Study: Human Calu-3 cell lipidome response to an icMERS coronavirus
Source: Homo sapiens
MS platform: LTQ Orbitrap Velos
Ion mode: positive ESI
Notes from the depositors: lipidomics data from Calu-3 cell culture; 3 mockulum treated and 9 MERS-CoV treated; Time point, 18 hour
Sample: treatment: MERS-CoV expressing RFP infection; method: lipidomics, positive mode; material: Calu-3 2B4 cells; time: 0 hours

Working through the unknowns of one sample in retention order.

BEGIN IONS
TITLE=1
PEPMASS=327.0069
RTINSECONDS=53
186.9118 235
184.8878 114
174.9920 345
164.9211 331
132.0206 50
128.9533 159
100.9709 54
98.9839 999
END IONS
Best ion formula, uncertain: C9H19Cl3O4P+.
Ranked candidates for C9H18Cl3O4P [M+H]+: Tris(1-chloro-2-propyl)phosphate, CC(CCl)OP(=O)(OC(C)CCl)OC(C)CCl 0.20 | not listed 0.80

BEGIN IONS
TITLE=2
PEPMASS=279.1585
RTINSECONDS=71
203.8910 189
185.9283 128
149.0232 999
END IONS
C16H23O4+; most likely C16H22O4 as [M+H]+. No structure assigned.
Peak assignments: m/z 149.0232 C8H5O3+
Ranked candidates for C16H22O4 [M+H]+: Dibutyl phthalate, CCCCOC(=O)c1ccccc1C(=O)OCCCC 0.27 | Diisobutyl phthalate, CC(C)COC(=O)c1ccccc1C(=O)OCC(C)C 0.07 | Octyl hydrogen phthalate, CCCCCCCCOC(=O)c1ccccc1C(=O)O 0.05 | not listed 0.61

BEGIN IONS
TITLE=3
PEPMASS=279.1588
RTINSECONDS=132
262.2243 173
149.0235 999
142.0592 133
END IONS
C16H23O4+; most likely C16H22O4 as [M+H]+. No structure assigned.
Peak assignments: m/z 149.0235 C8H5O3+
Ranked candidates for C16H22O4 [M+H]+: Dibutyl phthalate, CCCCOC(=O)c1ccccc1C(=O)OCCCC 0.27 | Diisobutyl phthalate, CC(C)COC(=O)c1ccccc1C(=O)OCC(C)C 0.04 | Octyl hydrogen phthalate, CCCCCCCCOC(=O)c1ccccc1C(=O)O 0.04 | not listed 0.65

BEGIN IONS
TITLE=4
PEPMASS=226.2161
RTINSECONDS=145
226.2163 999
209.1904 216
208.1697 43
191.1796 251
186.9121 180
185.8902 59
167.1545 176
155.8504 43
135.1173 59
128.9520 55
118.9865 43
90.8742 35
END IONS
Best ion formula, uncertain: C14H28NO+. The call may need more than this one scan.

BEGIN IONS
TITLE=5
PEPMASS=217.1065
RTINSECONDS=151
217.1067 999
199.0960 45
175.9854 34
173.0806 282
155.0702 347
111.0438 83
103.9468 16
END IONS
Best ion formula, uncertain: C10H17O5+. The call may need more than this one scan.
Peak assignments: m/z 111.0438 C6H7O2+ | m/z 155.0702 C8H11O3+ | m/z 173.0806 C8H13O4+ | m/z 199.0960 C10H15O4+ | m/z 217.1067 C10H17O5+ (precursor)
Ranked candidates: bis(2-hydroxyethyl) hexanedioate, O=C(CCCCC(=O)OCCO)OCCO as [M+H-H2O]+ 0.10 | Lactone G (AA-DEG), O=C1CCCCC(=O)OCCOCCO1 as [M+H]+ 0.10 | 6-[2-(2-hydroxyethoxy)ethoxy]-6-oxohexanoic acid, O=C(O)CCCCC(=O)OCCOCCO as [M+H-H2O]+ 0.07 | not listed 0.73

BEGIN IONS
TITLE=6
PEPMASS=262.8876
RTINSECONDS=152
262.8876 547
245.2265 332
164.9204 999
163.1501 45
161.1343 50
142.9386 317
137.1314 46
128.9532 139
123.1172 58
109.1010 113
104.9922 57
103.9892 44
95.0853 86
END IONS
Reads as inorganic or metal-containing ion.

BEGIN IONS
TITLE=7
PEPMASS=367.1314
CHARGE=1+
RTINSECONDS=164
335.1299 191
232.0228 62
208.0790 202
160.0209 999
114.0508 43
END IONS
[M+H]+ of C17H22N2O5S; best candidate, uncertain: COC(=O)C(NC(=O)Cc1ccccc1)C1NC(C(=O)O)C(C)(C)S1. This scan alone may not settle the call.
Peak assignments: m/z 160.0209 C9H6NS+ | m/z 208.0790 C11H14NOS+
Ranked candidates for C17H22N2O5S [M+H]+: COC(=O)C(NC(=O)Cc1ccccc1)C1NC(C(=O)O)C(C)(C)S1 0.67 | not listed 0.33

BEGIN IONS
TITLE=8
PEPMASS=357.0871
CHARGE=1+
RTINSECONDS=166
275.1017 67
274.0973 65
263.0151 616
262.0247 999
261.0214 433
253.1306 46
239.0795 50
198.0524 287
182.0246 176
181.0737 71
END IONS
The ion is C16H18N2NaO4S+.
